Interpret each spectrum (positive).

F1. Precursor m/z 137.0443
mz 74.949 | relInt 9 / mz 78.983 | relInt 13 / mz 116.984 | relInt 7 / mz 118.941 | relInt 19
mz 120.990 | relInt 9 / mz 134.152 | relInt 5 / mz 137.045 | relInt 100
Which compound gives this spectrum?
Best ion formula, uncertain: C5H5N4O+. A better scan would help confirm this. RT 48 s.

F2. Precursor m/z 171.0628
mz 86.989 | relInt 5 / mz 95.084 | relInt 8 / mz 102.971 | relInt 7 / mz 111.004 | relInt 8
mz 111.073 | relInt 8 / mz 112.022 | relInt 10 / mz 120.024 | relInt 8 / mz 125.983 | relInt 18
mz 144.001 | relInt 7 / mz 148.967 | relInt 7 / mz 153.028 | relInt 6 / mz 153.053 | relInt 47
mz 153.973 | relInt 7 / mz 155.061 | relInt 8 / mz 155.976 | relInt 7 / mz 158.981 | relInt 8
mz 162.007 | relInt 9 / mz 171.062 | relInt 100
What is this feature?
Best ion formula, uncertain: C6H12NaO4+. RT 57 s.

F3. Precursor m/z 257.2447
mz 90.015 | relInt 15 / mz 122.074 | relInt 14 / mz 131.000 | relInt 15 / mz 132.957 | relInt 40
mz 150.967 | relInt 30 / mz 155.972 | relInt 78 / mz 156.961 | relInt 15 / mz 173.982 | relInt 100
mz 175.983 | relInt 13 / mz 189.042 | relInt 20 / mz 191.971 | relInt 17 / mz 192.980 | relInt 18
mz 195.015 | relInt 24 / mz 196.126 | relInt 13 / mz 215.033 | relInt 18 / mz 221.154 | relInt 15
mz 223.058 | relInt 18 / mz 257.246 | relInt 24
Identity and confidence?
Best ion formula, uncertain: C16H33O2+. Possibly formed in the source. Much of the strong signal is not assigned to this ion. RT 63 s.

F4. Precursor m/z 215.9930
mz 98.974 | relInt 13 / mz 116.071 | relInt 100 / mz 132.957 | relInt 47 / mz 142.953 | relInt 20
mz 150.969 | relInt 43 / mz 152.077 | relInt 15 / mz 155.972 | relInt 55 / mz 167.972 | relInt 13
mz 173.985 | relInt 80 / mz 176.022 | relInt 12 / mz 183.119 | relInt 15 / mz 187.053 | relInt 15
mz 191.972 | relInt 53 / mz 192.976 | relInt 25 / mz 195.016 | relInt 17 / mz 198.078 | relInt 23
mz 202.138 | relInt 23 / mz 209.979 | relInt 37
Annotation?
Reads as inorganic or metal-containing ion. A better scan would help confirm this. RT 91 s.

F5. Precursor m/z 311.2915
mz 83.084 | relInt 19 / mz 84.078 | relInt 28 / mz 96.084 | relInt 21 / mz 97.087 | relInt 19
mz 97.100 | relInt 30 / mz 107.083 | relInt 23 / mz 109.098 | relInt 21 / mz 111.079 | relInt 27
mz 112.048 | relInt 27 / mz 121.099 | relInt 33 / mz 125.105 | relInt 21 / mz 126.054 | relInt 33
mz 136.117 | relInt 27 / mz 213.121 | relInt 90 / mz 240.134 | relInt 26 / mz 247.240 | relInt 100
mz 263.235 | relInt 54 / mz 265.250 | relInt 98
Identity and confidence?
Best ion formula, uncertain: C20H39O2+. A better scan would help confirm this. RT 92 s.

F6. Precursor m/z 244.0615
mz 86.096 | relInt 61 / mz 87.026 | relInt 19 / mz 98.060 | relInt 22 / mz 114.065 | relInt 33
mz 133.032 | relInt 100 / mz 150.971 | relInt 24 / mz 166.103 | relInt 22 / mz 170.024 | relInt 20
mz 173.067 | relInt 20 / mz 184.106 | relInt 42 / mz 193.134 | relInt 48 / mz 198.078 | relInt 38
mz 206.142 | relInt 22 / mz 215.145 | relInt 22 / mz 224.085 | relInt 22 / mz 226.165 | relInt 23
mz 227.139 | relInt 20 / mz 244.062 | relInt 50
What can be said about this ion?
By mass alone: 86.096 C5H12N+. RT 113 s.

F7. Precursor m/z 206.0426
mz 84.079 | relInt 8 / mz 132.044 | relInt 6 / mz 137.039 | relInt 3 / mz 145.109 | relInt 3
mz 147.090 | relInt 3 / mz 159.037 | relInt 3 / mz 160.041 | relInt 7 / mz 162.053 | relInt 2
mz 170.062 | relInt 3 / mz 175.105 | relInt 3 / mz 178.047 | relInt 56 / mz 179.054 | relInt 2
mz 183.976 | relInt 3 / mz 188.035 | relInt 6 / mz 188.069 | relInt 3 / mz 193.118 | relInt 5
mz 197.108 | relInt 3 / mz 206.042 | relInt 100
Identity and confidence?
Losses from the precursor: CO to 178.047. RT 115 s.

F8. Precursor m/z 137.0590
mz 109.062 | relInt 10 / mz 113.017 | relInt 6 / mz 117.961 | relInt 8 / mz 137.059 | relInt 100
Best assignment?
The ion is C8H9O2+. Possibly formed in the source. RT 117 s.

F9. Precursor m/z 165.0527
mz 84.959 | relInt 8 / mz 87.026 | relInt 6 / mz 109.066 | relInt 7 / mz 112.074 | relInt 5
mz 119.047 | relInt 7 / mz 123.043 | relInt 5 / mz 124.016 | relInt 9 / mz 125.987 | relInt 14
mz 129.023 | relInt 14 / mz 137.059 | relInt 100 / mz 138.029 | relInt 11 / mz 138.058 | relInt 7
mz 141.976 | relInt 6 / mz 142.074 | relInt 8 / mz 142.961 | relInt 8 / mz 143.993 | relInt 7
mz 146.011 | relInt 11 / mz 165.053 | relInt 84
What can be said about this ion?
Best ion formula, uncertain: C9H9O3+. A better scan would help confirm this. RT 119 s.
Peak formulas, by exact mass: 109.066 = C7H9O+; 123.043 = C7H7O2+; 137.059 = C8H9O2+; 165.053 = precursor

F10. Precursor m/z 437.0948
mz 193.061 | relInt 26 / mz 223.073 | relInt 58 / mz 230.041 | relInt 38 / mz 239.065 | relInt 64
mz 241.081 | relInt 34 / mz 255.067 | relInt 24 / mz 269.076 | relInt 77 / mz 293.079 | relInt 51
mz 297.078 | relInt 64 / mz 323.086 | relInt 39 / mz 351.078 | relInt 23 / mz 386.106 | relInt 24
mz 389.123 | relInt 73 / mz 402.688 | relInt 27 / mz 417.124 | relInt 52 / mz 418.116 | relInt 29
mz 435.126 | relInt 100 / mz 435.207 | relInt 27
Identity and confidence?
Best ion formula, uncertain: C20H18N2NaO8+. A better scan would help confirm this. RT 130 s.
Peak formulas, by exact mass: 230.041 = C10H9NNaO4+; 297.078 = C17H13O5+

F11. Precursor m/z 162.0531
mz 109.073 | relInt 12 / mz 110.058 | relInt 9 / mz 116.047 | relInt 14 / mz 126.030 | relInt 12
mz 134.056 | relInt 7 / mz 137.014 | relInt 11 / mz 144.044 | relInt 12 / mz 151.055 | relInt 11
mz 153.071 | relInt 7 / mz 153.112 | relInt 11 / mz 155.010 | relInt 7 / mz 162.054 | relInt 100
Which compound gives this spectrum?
Best ion formula, uncertain: C9H8NO2+. A better scan would help confirm this. RT 130 s.

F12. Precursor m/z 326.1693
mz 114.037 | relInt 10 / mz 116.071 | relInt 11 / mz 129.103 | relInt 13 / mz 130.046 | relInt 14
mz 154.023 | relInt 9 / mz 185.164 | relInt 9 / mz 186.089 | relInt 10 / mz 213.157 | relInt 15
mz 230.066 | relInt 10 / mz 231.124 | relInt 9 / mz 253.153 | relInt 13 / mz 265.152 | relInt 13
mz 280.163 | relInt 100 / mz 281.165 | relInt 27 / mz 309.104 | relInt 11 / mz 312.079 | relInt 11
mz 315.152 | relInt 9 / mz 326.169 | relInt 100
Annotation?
Best ion formula, uncertain: C15H24N3O5+. A better scan would help confirm this. RT 133 s.
Peak formulas, by exact mass: 116.071 = C5H10NO2+; 129.103 = C6H13N2O+; 154.023 = C5H4N3O3+; 185.164 = C10H21N2O+; 186.089 = C12H12NO+; 213.157 = C11H21N2O2+; 231.124 = C11H19O5+; 253.153 = C13H21N2O3+; 265.152 = C14H21N2O3+; 280.163 = C14H22N3O3+; 326.169 = precursor

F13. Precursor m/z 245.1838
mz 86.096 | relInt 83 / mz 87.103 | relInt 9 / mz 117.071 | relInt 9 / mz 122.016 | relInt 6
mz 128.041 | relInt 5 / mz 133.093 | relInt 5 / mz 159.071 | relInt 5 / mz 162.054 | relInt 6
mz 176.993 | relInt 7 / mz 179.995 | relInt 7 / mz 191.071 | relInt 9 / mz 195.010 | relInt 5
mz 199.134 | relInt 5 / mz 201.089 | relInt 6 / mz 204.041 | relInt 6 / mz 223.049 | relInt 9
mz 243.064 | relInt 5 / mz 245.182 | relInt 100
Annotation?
By mass alone: 86.096 C5H12N+. Formula candidates: C12H25N2O3+ 0.18. RT 135 s.

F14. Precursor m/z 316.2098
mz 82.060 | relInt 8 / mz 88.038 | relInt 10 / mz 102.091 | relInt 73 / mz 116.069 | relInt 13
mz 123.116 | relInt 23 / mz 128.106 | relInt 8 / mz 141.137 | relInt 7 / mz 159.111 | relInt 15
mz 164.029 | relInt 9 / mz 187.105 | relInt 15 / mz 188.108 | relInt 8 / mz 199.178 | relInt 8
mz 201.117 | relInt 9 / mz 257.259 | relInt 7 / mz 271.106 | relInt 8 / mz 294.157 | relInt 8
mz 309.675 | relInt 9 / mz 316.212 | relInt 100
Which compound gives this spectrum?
The ion is C16H30NO5+. A better scan would help confirm this. RT 137 s.

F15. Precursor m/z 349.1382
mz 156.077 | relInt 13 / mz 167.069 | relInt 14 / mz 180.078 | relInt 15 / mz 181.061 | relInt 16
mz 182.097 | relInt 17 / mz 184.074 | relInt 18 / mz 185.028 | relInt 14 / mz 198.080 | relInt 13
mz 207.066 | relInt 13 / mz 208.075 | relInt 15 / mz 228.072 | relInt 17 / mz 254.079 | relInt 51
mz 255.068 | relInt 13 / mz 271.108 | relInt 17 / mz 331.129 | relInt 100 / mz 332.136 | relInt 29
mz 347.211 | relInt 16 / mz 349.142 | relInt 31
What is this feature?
Best ion formula, uncertain: C17H21N2O6+. A better scan would help confirm this. RT 145 s.
Peak formulas, by exact mass: 167.069 = C9H11O3+; 181.061 = C8H9N2O3+; 182.097 = C13H12N+; 207.066 = C11H11O4+; 208.075 = C14H10NO+; 254.079 = C15H12NO3+; 255.068 = C15H11O4+; 271.108 = C15H15N2O3+; 331.129 = C17H19N2O5+; 349.142 = precursor

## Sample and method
Organism: Mus musculus
Instrument: maXis
Preparation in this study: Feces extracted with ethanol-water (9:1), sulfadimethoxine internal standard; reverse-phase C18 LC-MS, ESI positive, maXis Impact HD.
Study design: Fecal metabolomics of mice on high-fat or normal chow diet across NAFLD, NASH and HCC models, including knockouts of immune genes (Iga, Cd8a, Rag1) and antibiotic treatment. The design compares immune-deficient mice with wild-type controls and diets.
Time: 11 months
Treatment: normal chow diet
Genotype: wild type
Material: feces
Strain: C57Bl/6
Antibiotics: none
Method: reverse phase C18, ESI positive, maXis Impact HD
Extract: ethanol-water (9:1)
Health: NASH,lean, adenomas
Study: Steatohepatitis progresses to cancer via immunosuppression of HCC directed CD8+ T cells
